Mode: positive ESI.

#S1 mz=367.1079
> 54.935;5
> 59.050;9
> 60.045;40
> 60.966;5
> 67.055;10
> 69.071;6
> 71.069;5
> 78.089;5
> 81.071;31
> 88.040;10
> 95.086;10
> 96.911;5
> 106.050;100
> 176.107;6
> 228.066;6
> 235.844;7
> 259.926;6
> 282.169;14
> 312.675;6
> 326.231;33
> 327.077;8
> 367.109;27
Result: Low-mass fragments fit 106.050 C3H8NO3+, 95.086 C7H11+, 88.040 C3H6NO2+, 81.071 C6H9+, 69.071 C5H9+, 59.050 C3H7O+. tR 23.3 min.

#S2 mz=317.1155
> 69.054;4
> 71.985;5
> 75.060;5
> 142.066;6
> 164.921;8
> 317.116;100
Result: Ion formula probably C16H22KO4+. This ion alone may not settle the call. tR 23.4 min.

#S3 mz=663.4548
> 57.071;50 [C4H9+]
> 251.048;11 [C12H12O4P+]
> 327.079;100 [C18H16O4P+]
> 328.082;15
> 383.142;63
> 384.145;12
> 439.205;85 [C26H32O4P+]
> 440.209;24
> 495.267;85
> 496.271;33
> 523.474;25
> 551.330;31 [C34H48O4P+ loss of C8H16]
> 552.332;8
> 607.393;68 [C38H56O4P+ loss of C4H8]
> 608.398;27
> 663.456;75 [C42H64O4P+ (precursor)]
Result: Likely Tris(2,4-di-tert-butylphenyl)phosphate, CC(C)(C)c1ccc(OP(=O)(Oc2ccc(C(C)(C)C)cc2C(C)(C)C)Oc2ccc(C(C)(C)C)cc2C(C)(C)C)c(C(C)(C)C)c1 or a close isomer (C42H63O4P, [M+H]+). Likely class: Organic phosphoric acids and derivatives. tR 23.4 min.
Chance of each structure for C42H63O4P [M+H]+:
Tris(2,4-di-tert-butylphenyl)phosphate, CC(C)(C)c1ccc(OP(=O)(Oc2ccc(C(C)(C)C)cc2C(C)(C)C)Oc2ccc(C(C)(C)C)cc2C(C)(C)C)c(C(C)(C)C)c1 30%
tris(3,5-ditert-butylphenyl) phosphate, CC(C)(C)c1cc(OP(=O)(Oc2cc(C(C)(C)C)cc(C(C)(C)C)c2)Oc2cc(C(C)(C)C)cc(C(C)(C)C)c2)cc(C(C)(C)C)c1 5%
tris[2-(2,4,4-trimethylpentan-2-yl)phenyl] phosphate, CC(C)(C)CC(C)(C)c1ccccc1OP(=O)(Oc1ccccc1C(C)(C)CC(C)(C)C)Oc1ccccc1C(C)(C)CC(C)(C)C 5%
other 60%

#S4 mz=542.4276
> 89.060;100 [C4H9O2+]
> 90.978;5
> 133.086;43 [C6H13O3+]
> 135.003;35
> 142.020;4
> 177.112;7
> 227.201;9 [C14H27O2+]
> 270.980;7
> 283.177;18 [C12H27O7+]
> 371.227;54
> 372.232;7
> 542.428;16 [C27H60NO9+ (precursor)]
Result: [M+NH4]+ of C27H56O9; a weak lead is CCCCCCCCCCCOCCOCCOCCOCCOCCOCCOCCOCCO or something close to it. Likely class: Organooxygen compounds. This scan alone may not settle the call. tR 23.4 min.
Chance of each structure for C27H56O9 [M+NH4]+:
CCCCCCCCCCCOCCOCCOCCOCCOCCOCCOCCOCCO 55%
other 45%

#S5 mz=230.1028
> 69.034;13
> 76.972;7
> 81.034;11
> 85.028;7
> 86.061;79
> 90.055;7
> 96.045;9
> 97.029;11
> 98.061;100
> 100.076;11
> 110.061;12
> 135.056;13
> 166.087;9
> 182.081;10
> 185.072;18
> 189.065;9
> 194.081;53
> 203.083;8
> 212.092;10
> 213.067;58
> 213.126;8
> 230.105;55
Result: Precursor loses H2O to 212.092, 2 H2O to 194.081, C5H8O4 to 98.061. Low-mass fragments fit 166.087 C9H12NO2+, 135.056 C7H7N2O+, 110.061 C6H8NO+, 100.076 C5H10NO+, 98.061 C5H8NO+, 97.029 C5H5O2+, 96.045 C5H6NO+, 86.061 C4H8NO+, 81.034 C5H5O+, 69.034 C4H5O+. tR 23.5 min.

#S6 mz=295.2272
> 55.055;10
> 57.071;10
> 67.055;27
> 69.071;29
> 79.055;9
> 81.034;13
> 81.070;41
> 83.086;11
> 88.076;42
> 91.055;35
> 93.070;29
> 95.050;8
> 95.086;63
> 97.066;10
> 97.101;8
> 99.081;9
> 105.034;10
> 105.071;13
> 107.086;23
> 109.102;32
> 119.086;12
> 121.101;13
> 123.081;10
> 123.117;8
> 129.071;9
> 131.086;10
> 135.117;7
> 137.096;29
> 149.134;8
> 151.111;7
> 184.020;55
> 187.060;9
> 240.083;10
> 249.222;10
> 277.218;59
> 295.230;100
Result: Precursor loses H2O to 277.218, CH2O2 to 249.222. Low-mass fragments fit 149.134 C11H17+, 135.117 C10H15+, 123.081 C8H11O+, 119.086 C9H11+, 109.102 C8H13+, 107.086 C8H11+, 105.071 C8H9+, 99.081 C6H11O+, 97.101 C7H13+, 97.066 C6H9O+, 95.086 C7H11+, 95.050 C6H7O+, 93.070 C7H9+, 91.055 C7H7+, 88.076 C4H10NO+, 83.086 C6H11+, 81.070 C6H9+, 81.034 C5H5O+, 79.055 C6H7+, 69.071 C5H9+, 67.055 C5H7+. tR 23.5 min.

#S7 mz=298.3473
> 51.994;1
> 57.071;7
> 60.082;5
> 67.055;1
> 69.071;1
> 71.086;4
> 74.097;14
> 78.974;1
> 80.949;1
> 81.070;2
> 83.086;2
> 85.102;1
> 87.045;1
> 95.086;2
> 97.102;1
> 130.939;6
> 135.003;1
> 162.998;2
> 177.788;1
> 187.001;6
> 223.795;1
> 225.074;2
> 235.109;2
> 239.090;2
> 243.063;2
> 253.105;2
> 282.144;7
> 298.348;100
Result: The ion is C20H44N+. tR 23.7 min.

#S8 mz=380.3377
> 57.071;23 [C4H9+]
> 71.086;14 [C5H11+]
> 81.071;8 [C6H9+]
> 85.004;5
> 89.061;85
> 95.086;7 [C7H11+]
> 107.071;5 [C4H11O3+]
> 109.102;7 [C8H13+]
> 133.086;31
> 195.123;100 [C8H19O5+ loss of C12H27N]
> 217.835;5
> 363.311;34
> 364.311;9
Result: Likely 3,6,9,12-Tetraoxatetracosan-1-ol, CCCCCCCCCCCCOCCOCCOCCOCCO or a close isomer (C20H42O5, [M+NH4]+). Likely class: Organooxygen compounds. tR 23.7 min.
Chance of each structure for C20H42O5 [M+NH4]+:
3,6,9,12-Tetraoxatetracosan-1-ol, CCCCCCCCCCCCOCCOCCOCCOCCO 75%
2-[2-[2-[2-(3-methylundecoxy)ethoxy]ethoxy]ethoxy]ethanol, CCCCCCCCC(C)CCOCCOCCOCCOCCO 3%
other 22%

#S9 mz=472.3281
> 55.071;5
> 57.071;32 [C4H9+]
> 64.978;8
> 70.098;7
> 71.086;51 [C5H11+]
> 85.102;36 [C6H13+]
> 87.045;88 [C4H7O2+]
> 89.060;16
> 103.040;82 [C4H7O3+]
> 121.065;45 [C8H9O+]
> 132.988;27
> 135.081;30 [C9H11O+]
> 139.971;8
> 149.097;10 [C10H13O+]
> 165.091;7 [C10H13O2+]
> 179.107;8 [C11H15O2+]
> 197.118;35 [C11H17O3+]
> 198.123;9
> 265.144;9
> 283.154;10
> 329.160;100
> 330.165;26
> 395.450;7
> 455.299;16
> 472.323;46
Result: Ion C25H46NO7+, likely [M+NH4]+ of C25H42O7; structure open. tR 23.7 min.
Chance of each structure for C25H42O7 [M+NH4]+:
CCCCCCCCCc1ccc(OCCOCCOCCOCCOCC(=O)O)cc1 11%
other 89%

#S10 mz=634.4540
> 57.071;20 [C4H9+]
> 71.086;38 [C5H11+]
> 85.102;23 [C6H13+]
> 87.045;12 [C4H7O2+]
> 89.060;100 [C4H9O2+]
> 90.977;42
> 91.055;5 [C7H7+]
> 121.066;18 [C8H9O+]
> 133.086;41 [C6H13O3+]
> 135.081;4 [C9H11O+]
> 147.080;9 [C10H11O+]
> 158.964;19
> 177.113;17 [C8H17O4+]
> 226.952;22
> 247.207;24 [C17H27O+]
> 291.233;17 [C19H31O2+]
> 335.257;5
> 362.927;12
> 491.282;9
> 617.426;53
> 618.433;24
> 634.454;85 [C33H64NO10+ (precursor)]
Result: [M+NH4]+ of C33H60O10; best candidate, uncertain: Nonoxynol-9, CCCCCCCCCc1ccc(OCCOCCOCCOCCOCCOCCOCCOCCOCCO)cc1. Likely class: Phenol ethers. tR 23.8 min.
Chance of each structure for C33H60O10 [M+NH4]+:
Nonoxynol-9, CCCCCCCCCc1ccc(OCCOCCOCCOCCOCCOCCOCCOCCOCCO)cc1 58%
CCC(C)CC(C)(CC)c1ccc(OCCOCCOCCOCCOCCOCCOCCOCCOCCO)cc1 4%
other 38%

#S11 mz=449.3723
> 69.029;1
> 69.070;1 [C5H9+]
> 71.086;1 [C5H11+]
> 81.070;1 [C6H9+]
> 95.086;1 [C7H11+]
> 126.053;23 [C4H9NNaO2+]
> 127.056;1
> 131.034;1
> 136.074;1 [C6H11NNaO+]
> 206.192;1 [C14H24N+]
> 324.327;10 [C21H42NO+ loss of C4H8NNaO2]
> 325.331;4
> 346.309;10 [C21H41NNaO+ loss of C4H9NO2]
> 347.313;1
> 391.367;20 [C23H48N2NaO+ loss of C2H2O2]
> 392.371;9
> 449.373;100 [C25H50N2NaO3+ (precursor)]
Result: [M+Na]+ of C25H50N2O3; a weak lead is carboxymethyl-dimethyl-[3-(octadecanoylamino)propyl]azanium, CCCCCCCCCCCCCCCCCC(=O)NCCC[N+](C)(C)CC(=O)[O-] or something close to it. tR 23.9 min.
Chance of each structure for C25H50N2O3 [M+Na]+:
carboxymethyl-dimethyl-[3-(octadecanoylamino)propyl]azanium, CCCCCCCCCCCCCCCCCC(=O)NCCC[N+](C)(C)CC(=O)[O-] 55%
other 45%

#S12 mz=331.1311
> 58.066;16
> 79.098;12
> 91.055;63 [C7H7+]
> 98.985;100 [C2H4KO2+]
> 121.102;15 [C9H13+]
> 137.900;12
> 140.036;15
> 176.989;14
> 203.240;15
> 223.107;14
> 240.269;16
> 331.131;24 [C17H24KO4+ (precursor)]
Result: [M+K]+ of C17H24O4; a weak lead is 2-nonoxycarbonylbenzoic acid, CCCCCCCCCOC(=O)c1ccccc1C(=O)O or something close to it. Likely class: Benzene and substituted derivatives. This ion alone may not settle the call. tR 23.9 min.

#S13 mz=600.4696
> 87.045;7 [C4H7O2+]
> 89.060;100 [C4H9O2+]
> 90.064;5
> 107.071;5 [C4H11O3+]
> 133.086;41 [C6H13O3+]
> 135.003;5
> 177.113;10 [C8H17O4+]
> 415.255;61 [C18H39O10+ loss of C12H27N]
> 416.260;16
> 600.470;32 [C30H66NO10+ (precursor)]
Result: Likely Polidocanol, CCCCCCCCCCCCOCCOCCOCCOCCOCCOCCOCCOCCOCCO or a close isomer (C30H62O10, [M+NH4]+). Likely class: Organooxygen compounds. tR 24.0 min.
Chance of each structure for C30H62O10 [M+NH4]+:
Polidocanol, CCCCCCCCCCCCOCCOCCOCCOCCOCCOCCOCCOCCOCCO 72%
other 28%

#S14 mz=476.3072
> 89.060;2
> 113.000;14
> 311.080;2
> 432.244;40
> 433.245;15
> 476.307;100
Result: Ion C33H38N3+, likely [M+H]+ of C33H37N3; structure open. tR 24.0 min.

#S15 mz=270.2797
> 57.071;13 [C4H9+]
> 60.045;3 [C2H6NO+]
> 71.086;7 [C5H11+ loss of C12H25NO]
> 102.092;12 [C5H12NO+ loss of C12H24]
> 126.055;4
> 135.003;35
> 135.092;3
> 158.155;32 [C9H20NO+ loss of C8H16]
> 159.158;4
> 172.084;2
> 189.103;4
> 193.098;3
> 207.113;3
> 217.098;3
> 235.108;3
> 253.119;6
> 270.280;100 [C17H36NO+ (precursor)]
Result: Ion C17H36NO+, likely [M+H]+ of C17H35NO; structure open. tR 24.1 min.

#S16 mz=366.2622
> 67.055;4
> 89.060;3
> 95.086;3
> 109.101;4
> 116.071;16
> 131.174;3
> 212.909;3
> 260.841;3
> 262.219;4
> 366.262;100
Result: Low-mass fragments fit 116.071 C5H10NO2+, 95.086 C7H11+, 89.060 C4H9O2+, 67.055 C5H7+. tR 24.1 min.

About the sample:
Organism or sample type: Cyrtopodium glutiniferum
MS platform: Q Exactive Plus
Preparation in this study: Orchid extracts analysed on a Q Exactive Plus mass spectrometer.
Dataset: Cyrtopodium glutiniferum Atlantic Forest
